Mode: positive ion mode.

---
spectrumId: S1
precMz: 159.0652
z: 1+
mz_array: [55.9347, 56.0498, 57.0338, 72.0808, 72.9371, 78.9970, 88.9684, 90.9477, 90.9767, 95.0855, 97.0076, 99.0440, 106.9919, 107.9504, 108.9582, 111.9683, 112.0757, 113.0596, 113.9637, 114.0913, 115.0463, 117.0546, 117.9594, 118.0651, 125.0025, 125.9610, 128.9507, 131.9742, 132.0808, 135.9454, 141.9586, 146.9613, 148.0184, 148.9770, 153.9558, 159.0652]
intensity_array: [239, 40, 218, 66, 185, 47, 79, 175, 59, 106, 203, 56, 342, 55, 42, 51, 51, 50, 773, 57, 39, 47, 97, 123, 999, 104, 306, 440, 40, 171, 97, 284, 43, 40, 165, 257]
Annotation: Tentative composition C7H11O4+. A better scan would help confirm this. Some main peaks are unassigned, so the spectrum may be mixed. Retention 129 s.

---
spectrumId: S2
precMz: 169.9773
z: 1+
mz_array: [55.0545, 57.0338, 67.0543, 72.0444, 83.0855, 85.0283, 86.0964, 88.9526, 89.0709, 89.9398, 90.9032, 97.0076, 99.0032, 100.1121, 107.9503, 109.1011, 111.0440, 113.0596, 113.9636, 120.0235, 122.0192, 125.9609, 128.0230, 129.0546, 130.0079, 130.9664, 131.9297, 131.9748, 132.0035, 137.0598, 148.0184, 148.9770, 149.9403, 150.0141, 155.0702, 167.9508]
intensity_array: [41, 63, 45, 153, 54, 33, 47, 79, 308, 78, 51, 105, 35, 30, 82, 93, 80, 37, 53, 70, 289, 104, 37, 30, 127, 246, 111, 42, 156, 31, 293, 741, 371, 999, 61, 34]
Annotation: Formula: undetermined. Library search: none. Retention 127 s.

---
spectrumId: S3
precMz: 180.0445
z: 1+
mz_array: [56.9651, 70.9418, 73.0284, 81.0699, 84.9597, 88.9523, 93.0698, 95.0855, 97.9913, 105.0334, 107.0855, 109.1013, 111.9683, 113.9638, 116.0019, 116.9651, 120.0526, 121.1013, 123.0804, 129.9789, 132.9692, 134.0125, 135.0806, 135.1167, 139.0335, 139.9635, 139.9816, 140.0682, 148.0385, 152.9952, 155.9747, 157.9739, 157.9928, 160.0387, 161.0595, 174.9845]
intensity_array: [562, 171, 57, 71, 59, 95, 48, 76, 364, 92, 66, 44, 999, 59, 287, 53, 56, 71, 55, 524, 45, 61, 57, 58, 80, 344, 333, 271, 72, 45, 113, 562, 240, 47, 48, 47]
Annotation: Fragments with one fitting formula: 73.0284 C3H5O2+. Formula: undetermined. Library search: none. Retention 130 s.

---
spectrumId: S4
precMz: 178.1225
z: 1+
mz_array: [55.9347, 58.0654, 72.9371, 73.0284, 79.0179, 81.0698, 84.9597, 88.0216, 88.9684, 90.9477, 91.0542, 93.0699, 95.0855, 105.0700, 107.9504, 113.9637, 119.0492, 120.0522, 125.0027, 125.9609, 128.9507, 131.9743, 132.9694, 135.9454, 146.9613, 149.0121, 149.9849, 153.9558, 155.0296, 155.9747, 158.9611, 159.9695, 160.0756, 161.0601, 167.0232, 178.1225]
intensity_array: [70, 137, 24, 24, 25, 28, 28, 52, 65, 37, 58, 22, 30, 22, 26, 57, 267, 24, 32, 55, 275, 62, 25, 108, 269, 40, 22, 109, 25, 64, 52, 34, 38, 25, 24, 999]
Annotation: Neutral losses: C3H9N to 119.0492. Tentative composition C11H16NO+. A better scan would help confirm this. Retention 127 s.

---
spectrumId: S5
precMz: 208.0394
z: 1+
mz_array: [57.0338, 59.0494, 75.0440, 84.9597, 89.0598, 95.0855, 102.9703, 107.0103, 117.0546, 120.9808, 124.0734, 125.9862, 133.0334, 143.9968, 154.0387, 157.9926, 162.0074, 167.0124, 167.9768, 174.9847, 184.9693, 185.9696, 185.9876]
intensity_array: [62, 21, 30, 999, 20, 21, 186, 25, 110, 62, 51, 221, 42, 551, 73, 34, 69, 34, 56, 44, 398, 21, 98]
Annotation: Probably not a sample metabolite as such: calcium adduct ion, CaC7H10N3O2+. Retention 131 s.

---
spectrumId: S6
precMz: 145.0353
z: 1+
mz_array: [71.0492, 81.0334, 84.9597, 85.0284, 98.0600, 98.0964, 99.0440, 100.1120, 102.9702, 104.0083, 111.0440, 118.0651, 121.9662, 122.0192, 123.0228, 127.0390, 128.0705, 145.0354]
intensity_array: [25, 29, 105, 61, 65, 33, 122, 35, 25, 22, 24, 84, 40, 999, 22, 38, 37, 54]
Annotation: Fragments with one fitting formula: 99.0440 C5H7O2+, 85.0284 C4H5O2+. Formula: undetermined. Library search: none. Retention 126 s.

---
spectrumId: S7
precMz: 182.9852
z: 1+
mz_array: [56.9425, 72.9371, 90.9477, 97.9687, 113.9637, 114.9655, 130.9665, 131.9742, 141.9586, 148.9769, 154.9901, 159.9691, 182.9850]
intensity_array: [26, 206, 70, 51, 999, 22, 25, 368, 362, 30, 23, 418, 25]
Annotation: Reads as inorganic or metal-containing ion. Retention 129 s.

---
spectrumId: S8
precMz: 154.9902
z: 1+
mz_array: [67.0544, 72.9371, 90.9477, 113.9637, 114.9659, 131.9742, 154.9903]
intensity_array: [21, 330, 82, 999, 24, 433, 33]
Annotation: Reads as inorganic or metal-containing ion. Retention 126 s.

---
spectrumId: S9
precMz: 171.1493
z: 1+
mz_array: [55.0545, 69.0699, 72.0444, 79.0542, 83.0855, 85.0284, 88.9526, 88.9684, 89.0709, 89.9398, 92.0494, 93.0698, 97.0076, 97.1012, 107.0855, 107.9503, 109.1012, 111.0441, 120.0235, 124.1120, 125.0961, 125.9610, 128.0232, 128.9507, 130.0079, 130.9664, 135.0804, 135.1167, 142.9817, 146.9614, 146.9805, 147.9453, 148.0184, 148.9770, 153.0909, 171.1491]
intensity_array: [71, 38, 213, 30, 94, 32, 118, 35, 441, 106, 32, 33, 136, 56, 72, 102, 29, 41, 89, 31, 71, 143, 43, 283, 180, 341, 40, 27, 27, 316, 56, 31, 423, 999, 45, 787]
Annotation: Fragment formulas: 89.0709 C3H9N2O+, 83.0855 C6H11+, 72.0444 C3H6NO+. Tentative composition C9H19N2O+. Some main peaks are unassigned, so the spectrum may be mixed. Retention 127 s.

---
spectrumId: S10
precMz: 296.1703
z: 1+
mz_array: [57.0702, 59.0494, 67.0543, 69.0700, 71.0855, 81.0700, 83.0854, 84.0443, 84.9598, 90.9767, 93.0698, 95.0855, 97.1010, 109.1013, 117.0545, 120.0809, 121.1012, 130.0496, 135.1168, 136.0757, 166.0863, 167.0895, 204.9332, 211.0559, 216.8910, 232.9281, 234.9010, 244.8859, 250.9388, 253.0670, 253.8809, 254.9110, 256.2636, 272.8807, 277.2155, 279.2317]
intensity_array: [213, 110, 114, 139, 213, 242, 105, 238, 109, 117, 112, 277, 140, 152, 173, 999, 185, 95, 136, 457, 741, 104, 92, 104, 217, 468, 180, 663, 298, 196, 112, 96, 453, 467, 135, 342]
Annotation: Tentative composition C12H26NO7+. This spectrum alone may not be enough to confirm it. Retention 128 s.

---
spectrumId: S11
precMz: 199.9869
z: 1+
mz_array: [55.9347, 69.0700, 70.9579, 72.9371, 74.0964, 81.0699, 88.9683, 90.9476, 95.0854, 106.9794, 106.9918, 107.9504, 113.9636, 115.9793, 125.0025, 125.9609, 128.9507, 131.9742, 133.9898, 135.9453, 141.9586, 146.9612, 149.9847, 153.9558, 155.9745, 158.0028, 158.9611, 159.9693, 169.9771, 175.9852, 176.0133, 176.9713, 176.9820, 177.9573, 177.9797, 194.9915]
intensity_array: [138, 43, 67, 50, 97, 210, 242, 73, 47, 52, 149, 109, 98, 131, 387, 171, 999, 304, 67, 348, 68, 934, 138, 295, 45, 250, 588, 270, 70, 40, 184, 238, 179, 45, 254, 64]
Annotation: Probably not a sample metabolite as such: iron adduct ion, FeC5H8N2O3+. Retention 131 s.

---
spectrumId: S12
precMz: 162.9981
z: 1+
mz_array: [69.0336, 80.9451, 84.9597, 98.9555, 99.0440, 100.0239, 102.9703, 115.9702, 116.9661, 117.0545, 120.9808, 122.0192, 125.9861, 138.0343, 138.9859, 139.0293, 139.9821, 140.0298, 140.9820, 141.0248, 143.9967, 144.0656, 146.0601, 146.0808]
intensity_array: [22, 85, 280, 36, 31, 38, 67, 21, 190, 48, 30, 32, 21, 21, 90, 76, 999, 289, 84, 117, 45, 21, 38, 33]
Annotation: Reads as inorganic or metal-containing ion. A better scan would help confirm this. Retention 129 s.

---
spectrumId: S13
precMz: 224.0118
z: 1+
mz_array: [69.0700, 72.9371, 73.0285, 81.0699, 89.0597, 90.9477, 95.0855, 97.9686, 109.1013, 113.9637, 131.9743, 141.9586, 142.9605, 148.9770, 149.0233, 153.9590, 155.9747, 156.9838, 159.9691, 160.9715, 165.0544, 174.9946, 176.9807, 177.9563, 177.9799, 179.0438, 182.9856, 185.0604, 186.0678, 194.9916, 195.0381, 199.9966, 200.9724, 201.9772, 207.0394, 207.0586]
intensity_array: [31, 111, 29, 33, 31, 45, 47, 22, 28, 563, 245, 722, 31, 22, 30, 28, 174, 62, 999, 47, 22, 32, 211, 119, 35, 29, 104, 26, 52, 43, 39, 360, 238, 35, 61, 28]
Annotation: Reads as inorganic or metal-containing ion. Retention 129 s.

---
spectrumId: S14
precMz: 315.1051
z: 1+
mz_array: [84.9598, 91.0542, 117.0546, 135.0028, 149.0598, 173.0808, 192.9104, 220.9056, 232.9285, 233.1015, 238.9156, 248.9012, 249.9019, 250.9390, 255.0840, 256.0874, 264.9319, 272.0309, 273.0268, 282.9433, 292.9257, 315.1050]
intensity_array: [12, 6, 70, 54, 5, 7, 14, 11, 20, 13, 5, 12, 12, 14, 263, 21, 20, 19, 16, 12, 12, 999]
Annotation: Neutral losses: C2H4O2 to 255.0840. C12H20NaO8+; most likely C12H20O8 as [M+Na]+. No structure assigned. A better scan would help confirm this. Retention 130 s.
Ranked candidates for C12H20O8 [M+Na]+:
  24% [3-(2,3-diacetyloxypropoxy)-2-hydroxypropyl] acetate, CC(=O)OCC(O)COCC(COC(C)=O)OC(C)=O
  13% CC(=O)OCC(COCC(CO)OC(C)=O)OC(C)=O
  5% [2-(2,3-diacetyloxypropoxy)-3-hydroxypropyl] acetate, CC(=O)OCC(CO)OCC(COC(C)=O)OC(C)=O
  4% [3-acetyloxy-2-(2-acetyloxy-1-methoxyethoxy)propyl] acetate, COC(COC(C)=O)OC(COC(C)=O)COC(C)=O
  3% 2,3-diacetyloxypropyl 4,5-dihydroxypentanoate, CC(=O)OCC(COC(=O)CCC(O)CO)OC(C)=O
  51% other

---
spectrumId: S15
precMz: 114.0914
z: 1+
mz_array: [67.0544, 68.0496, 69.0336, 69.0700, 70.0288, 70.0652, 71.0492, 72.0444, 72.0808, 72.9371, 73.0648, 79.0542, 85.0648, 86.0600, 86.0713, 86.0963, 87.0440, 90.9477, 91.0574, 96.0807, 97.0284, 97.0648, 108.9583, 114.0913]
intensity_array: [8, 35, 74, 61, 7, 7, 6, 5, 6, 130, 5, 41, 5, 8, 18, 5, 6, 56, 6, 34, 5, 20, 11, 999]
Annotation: Neutral losses: H2O + NH3 to 79.0542, CH3NO to 69.0700, C2H7N to 69.0336, C2H6O to 68.0496. Peaks explained: 97.0648 C6H9O+, 96.0807 C6H10N+, 79.0542 C6H7+, 69.0700 C5H9+, 69.0336 C4H5O+, 68.0496 C4H6N+. C6H12NO+; most likely C6H11NO as [M+H]+. No structure assigned. Retention 130 s.
Ranked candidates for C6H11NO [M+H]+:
  25% Caprolactam, OC1=NCCCCC1
  5% 3-iminohexan-2-one, CCCC(=N)C(C)=O
  70% other

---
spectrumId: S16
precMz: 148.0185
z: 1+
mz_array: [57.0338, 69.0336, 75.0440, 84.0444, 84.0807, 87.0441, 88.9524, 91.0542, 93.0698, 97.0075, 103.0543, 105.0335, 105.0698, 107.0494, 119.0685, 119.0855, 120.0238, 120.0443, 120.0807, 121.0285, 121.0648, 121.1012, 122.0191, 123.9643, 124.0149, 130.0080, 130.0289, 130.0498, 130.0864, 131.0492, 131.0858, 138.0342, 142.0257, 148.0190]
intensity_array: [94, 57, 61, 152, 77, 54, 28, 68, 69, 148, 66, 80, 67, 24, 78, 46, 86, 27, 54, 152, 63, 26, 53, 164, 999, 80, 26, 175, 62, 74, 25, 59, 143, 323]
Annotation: Fragments with one fitting formula: 87.0441 C4H7O2+, 75.0440 C3H7O2+, 69.0336 C4H5O+, 57.0338 C3H5O+. Formula: undetermined. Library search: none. Retention 125 s.

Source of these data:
Sample origin: Baboon
Acquired on: Q Exactive
Preparation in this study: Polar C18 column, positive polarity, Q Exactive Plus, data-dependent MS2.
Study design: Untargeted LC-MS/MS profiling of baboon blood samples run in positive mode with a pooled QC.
Run details: material: blood; method: Polar C18, positive polarity, Q Exactive Plus, ddMS2
Project: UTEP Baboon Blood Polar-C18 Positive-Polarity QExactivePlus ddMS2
